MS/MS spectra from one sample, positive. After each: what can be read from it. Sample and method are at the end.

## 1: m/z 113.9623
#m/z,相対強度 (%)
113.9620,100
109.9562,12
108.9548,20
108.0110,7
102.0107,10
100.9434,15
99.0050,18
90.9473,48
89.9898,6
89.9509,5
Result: Likely inorganic or metal-containing ion. (p = 0.80). Eluted at 733 s.

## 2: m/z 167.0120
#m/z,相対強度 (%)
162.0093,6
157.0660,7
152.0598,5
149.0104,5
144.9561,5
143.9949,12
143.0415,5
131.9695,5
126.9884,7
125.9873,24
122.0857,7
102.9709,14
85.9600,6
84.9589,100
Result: Likely inorganic or metal-containing ion. (p = 0.80). Eluted at 741 s.

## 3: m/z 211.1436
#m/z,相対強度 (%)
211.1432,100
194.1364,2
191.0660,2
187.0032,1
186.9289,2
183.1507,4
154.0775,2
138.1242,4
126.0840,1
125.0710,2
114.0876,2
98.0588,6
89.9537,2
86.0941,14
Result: Ion formula C11H19N2O2+; adduct and structure open. Eluted at 678 s.

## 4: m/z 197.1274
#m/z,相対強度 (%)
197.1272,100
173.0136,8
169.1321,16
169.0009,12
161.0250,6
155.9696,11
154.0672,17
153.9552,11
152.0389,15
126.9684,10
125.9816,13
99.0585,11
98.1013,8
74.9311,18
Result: Best ion formula, uncertain: C10H17N2O2+. This scan alone may not settle the call. Eluted at 747 s.

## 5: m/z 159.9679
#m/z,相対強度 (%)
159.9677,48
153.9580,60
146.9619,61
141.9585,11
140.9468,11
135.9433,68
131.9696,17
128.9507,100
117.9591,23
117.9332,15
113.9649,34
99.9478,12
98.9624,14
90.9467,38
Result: Likely inorganic or metal-containing ion. (p = 0.80). Eluted at 616 s.

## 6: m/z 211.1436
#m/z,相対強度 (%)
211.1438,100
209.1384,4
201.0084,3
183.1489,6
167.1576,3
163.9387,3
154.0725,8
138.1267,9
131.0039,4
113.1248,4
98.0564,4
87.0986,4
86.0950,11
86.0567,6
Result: Tentatively Cyclo(proline-leucine), CC(C)CC1NC(=O)C2CCCN2C1=O or a related isomer (C11H18N2O2, [M+H]+). Eluted at 652 s.

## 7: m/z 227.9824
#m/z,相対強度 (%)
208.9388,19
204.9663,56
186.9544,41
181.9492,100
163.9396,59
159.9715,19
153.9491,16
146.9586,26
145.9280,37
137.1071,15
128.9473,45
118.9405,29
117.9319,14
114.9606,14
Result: Likely inorganic or metal-containing ion. This scan alone may not settle the call. (p = 0.78). Eluted at 623 s.

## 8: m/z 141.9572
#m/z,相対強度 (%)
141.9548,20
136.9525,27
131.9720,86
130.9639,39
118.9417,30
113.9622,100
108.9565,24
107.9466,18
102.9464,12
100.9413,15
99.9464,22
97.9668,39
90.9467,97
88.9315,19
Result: Likely inorganic or metal-containing ion. (p = 0.80). Eluted at 611 s.

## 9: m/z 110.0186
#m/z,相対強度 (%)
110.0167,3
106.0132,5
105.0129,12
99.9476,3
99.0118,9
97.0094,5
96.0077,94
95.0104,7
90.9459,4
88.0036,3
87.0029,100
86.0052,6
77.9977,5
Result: Probably not a sample metabolite as such: magnesium adduct ion, MgC2H7O2Na+. (p = 0.81). Eluted at 613 s.

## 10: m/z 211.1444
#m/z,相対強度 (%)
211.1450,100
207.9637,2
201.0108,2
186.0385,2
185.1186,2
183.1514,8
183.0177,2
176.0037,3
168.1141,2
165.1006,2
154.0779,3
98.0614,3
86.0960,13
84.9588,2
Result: Ion formula C11H19N2O2+; adduct and structure open. Eluted at 768 s.

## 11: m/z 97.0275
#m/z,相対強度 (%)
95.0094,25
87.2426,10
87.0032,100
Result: Best ion formula, uncertain: C5H5O2+. This scan alone may not settle the call. Eluted at 738 s.

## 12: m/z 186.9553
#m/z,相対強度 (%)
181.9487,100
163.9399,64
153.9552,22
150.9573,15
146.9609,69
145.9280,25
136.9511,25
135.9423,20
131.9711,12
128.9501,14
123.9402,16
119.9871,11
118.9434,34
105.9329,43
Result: Likely inorganic or metal-containing ion. (p = 0.80). Eluted at 620 s.

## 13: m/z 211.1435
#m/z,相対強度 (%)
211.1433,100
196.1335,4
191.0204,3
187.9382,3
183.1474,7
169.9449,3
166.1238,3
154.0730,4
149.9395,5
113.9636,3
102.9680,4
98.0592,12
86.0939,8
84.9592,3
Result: Best ion formula, uncertain: C11H19N2O2+. Eluted at 615 s.

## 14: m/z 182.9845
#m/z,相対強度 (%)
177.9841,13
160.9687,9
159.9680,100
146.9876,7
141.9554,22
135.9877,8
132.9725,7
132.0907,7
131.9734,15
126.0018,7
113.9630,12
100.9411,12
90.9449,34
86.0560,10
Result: Likely inorganic or metal-containing ion. (p = 0.80). Eluted at 659 s.

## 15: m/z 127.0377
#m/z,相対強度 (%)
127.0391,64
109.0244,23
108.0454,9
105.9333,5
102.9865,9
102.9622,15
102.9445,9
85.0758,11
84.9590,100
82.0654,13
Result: No annotation. Eluted at 636 s.

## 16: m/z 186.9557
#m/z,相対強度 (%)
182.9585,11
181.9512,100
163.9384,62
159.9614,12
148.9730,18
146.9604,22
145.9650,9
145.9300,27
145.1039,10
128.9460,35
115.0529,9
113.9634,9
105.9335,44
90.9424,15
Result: Likely inorganic or metal-containing ion. (p = 0.80). Eluted at 653 s.

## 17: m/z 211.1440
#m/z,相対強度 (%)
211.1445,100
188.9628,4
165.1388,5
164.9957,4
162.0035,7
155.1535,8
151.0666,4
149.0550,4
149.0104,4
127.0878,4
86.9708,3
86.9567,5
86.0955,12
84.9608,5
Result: Ion formula C11H19N2O2+; adduct and structure open. Eluted at 743 s.

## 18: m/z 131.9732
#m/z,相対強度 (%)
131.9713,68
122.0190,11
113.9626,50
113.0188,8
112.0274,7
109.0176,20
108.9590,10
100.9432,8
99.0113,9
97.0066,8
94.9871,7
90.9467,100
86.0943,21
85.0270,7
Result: Precursor loses H2O to 113.9626. Eluted at 640 s.

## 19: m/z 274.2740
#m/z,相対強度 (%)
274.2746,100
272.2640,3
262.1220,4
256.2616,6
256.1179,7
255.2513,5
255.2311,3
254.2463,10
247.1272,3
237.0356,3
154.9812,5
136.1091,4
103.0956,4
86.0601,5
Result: Best ion formula, uncertain: C16H36NO2+. Eluted at 689 s.

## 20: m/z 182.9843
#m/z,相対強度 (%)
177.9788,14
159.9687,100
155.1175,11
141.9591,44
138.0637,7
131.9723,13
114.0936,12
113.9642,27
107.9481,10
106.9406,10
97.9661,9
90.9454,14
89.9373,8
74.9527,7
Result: Likely inorganic or metal-containing ion. (p = 0.80). Eluted at 632 s.

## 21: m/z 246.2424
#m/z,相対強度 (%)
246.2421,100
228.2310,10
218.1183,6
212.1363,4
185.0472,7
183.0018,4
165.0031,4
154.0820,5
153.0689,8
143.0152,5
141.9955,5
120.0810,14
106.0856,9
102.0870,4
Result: Ion formula C14H32NO2+; adduct and structure open. Eluted at 683 s.

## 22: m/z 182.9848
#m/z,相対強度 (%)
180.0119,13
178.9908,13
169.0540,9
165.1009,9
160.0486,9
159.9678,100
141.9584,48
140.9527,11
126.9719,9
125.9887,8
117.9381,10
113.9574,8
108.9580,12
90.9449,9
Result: Likely inorganic or metal-containing ion. This scan alone may not settle the call. (p = 0.75). Eluted at 745 s.

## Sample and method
Species named by the depositors: Homo sapiens
Acquired on: maXis
Sample: extract: SPE, 100% methanol elution; material: culture supernatant; strain: Clostridiales bacterium Strain 3 1 39B/D5; method: C18 reverse phase, positive ESI, maXis Impact HD; medium: reinforced clostridial medium; setting: anaerobic
Title: HMP cultures full set
